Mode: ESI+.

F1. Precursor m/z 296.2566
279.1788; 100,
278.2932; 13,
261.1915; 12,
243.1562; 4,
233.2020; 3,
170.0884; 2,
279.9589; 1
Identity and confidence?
Tentative composition C18H34NO2+. Much of the strong signal is not assigned to this ion. Retention 397 s.

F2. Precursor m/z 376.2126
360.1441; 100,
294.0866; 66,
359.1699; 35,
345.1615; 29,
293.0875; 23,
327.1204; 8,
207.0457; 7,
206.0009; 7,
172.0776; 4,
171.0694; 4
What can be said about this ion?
Tentative composition C21H31ClN3O+. A better scan would help confirm this. Much of the strong signal is not assigned to this ion. Retention 398 s.

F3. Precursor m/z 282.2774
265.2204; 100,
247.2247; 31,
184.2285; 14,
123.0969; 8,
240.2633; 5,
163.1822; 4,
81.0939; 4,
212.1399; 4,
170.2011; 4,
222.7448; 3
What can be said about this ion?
Tentative composition C18H36NO+. Much of the strong signal is not assigned to this ion. Retention 405 s.

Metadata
Source: Mus musculus
Instrument: LTQ Orbitrap Velos
Sample metadata: extract: MPLEx chloroform/methanol, lipid phase; treatment: mock (PBS); time: 2 days; method: LC-MS/MS lipidomics, positive mode, C18 150 mm; material: brain cortex; strain: C57BL/6J
Project: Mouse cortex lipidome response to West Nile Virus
